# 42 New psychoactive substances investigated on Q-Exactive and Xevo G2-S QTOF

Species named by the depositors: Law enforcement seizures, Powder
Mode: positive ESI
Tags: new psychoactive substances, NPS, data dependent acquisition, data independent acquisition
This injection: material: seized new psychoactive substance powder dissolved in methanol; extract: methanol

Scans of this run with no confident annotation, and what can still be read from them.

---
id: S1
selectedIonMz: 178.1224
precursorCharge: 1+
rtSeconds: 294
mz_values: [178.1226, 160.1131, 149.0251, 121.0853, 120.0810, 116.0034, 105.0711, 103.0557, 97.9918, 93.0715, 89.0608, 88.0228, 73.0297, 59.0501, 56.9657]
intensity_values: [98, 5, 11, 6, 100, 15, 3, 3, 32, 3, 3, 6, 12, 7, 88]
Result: Best ion formula, uncertain: C11H16NO+.

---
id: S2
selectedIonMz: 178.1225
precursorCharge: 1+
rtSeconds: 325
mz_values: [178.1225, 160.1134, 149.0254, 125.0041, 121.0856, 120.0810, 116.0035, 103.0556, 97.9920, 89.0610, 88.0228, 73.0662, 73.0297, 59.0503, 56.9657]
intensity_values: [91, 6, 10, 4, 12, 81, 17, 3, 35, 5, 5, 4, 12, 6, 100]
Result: Best ion formula, uncertain: C11H16NO+.

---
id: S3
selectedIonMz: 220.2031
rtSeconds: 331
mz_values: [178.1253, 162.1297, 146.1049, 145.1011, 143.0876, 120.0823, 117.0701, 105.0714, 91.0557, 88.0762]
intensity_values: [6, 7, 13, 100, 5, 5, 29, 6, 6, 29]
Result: Fragments with one fitting formula: 88.0762 C4H10NO+. No confident formula. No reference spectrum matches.

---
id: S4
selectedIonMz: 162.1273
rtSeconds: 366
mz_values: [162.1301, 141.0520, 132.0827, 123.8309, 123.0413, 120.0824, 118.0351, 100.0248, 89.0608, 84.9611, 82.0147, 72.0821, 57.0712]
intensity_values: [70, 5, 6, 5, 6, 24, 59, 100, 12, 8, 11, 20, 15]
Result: Best ion formula, uncertain: C11H16N+. Possibly formed in the source. Some main peaks are unassigned, so the spectrum may be mixed.

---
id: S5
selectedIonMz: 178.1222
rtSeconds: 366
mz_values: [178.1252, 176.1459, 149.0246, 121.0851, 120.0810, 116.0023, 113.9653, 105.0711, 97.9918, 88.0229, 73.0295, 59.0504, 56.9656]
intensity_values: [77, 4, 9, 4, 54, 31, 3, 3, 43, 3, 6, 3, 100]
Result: Best ion formula, uncertain: C11H16NO+. Some main peaks are unassigned, so the spectrum may be mixed.

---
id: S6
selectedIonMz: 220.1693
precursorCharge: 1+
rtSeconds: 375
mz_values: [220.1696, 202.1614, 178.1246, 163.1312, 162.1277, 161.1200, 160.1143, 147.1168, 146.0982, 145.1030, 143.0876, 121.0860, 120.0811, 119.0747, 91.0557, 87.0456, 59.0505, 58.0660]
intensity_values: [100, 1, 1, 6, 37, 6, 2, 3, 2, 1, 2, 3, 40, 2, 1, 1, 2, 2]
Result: [M+H]+ of C14H21NO; a weak lead is 5-methyl-2-(4-propan-2-ylphenyl)morpholine, CC1COC(c2ccc(C(C)C)cc2)CN1 or something close to it. Estimated probability 0.51.
Possible structures for C14H21NO [M+H]+ (probability): 5-methyl-2-(4-propan-2-ylphenyl)morpholine, CC1COC(c2ccc(C(C)C)cc2)CN1: 0.41; 2,2-dimethyl-5-(4-propan-2-ylphenyl)-1,3-oxazolidine, CC(C)c1ccc(C2CNC(C)(C)O2)cc1: 0.04; something else: 0.55
Peak formulas, by exact mass: 58.0660 C3H8N+ (C11H14O lost); 59.0505 C3H7O+ (C11H15N lost); 120.0811 C8H10N+ (C6H12O lost); 143.0876 C11H11+ (C3H11NO lost); 146.0982 C10H12N+ (C4H10O lost); 147.1168 C11H15+ (C3H7NO lost); 162.1277 C11H16N+ (C3H6O lost); 220.1696 C14H22NO+ precursor

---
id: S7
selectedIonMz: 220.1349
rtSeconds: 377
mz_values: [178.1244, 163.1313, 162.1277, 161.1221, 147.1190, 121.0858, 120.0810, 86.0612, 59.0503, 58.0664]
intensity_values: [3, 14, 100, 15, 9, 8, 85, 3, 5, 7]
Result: Fragments with one fitting formula: 58.0664 C3H8N+. Tentative formulas, best first: C13H18NO2+ 0.42. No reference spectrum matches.

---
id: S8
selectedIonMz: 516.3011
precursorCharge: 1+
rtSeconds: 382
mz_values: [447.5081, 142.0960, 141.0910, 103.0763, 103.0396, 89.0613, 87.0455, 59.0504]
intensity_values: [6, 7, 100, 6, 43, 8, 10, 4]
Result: Ion C22H46NO12+, likely [M+NH4]+ of C22H42O12; structure open. This scan alone may not settle the call. Estimated probability 0.88.
Peak formulas, by exact mass: 59.0504 C3H7O+; 87.0455 C4H7O2+; 89.0613 C4H9O2+; 103.0396 C4H7O3+; 103.0763 C5H11O2+; 141.0910 C8H13O2+

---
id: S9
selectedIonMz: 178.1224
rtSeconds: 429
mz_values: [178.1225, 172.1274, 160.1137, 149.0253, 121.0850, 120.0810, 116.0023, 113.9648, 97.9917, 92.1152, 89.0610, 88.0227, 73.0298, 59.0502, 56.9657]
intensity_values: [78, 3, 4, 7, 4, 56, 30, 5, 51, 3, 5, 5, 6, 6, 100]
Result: Best ion formula, uncertain: C11H16NO+. Some main peaks are unassigned, so the spectrum may be mixed.

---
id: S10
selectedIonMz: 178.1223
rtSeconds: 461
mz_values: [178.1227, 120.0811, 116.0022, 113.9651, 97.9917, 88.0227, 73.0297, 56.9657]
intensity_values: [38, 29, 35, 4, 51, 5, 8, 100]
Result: Best ion formula, uncertain: C11H16NO+. Some main peaks are unassigned, so the spectrum may be mixed.

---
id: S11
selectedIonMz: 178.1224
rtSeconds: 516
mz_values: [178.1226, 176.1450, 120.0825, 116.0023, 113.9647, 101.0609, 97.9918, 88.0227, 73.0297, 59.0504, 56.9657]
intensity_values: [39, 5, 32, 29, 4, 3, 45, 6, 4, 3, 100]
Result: Best ion formula, uncertain: C11H16NO+. Some main peaks are unassigned, so the spectrum may be mixed.

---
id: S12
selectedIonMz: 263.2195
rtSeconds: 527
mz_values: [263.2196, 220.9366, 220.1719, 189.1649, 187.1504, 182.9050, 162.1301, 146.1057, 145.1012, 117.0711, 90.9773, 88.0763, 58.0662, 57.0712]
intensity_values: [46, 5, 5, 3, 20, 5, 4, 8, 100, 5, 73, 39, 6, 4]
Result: Fragments with one fitting formula: 58.0662 C3H8N+. No confident formula. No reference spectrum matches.

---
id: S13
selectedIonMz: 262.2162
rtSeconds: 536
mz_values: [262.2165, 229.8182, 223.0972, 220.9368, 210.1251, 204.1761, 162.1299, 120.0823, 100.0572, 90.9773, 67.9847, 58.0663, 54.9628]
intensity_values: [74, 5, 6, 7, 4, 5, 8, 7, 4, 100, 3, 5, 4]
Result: Fragments with one fitting formula: 120.0823 C8H10N+, 58.0663 C3H8N+. No confident formula. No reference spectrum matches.

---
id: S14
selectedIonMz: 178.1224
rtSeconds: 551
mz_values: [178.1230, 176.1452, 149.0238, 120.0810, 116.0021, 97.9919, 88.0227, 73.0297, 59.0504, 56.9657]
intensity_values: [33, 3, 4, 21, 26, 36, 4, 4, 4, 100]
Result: Best ion formula, uncertain: C11H16NO+. Some main peaks are unassigned, so the spectrum may be mixed.

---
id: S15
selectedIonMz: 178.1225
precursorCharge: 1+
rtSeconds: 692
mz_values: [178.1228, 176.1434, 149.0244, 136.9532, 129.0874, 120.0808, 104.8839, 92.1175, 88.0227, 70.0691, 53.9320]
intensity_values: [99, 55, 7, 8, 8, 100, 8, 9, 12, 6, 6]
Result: Ion C11H16NO+, likely [M+H]+ of C11H15NO; structure open. Estimated probability 0.74.
Possible structures for C11H15NO [M+H]+ (probability): 4-anilinopentan-2-one, CC(=O)CC(C)Nc1ccccc1: 0.49; something else: 0.51
Peak formulas, by exact mass: 120.0808 C8H10N+ (C3H6O lost); 178.1228 C11H16NO+ precursor
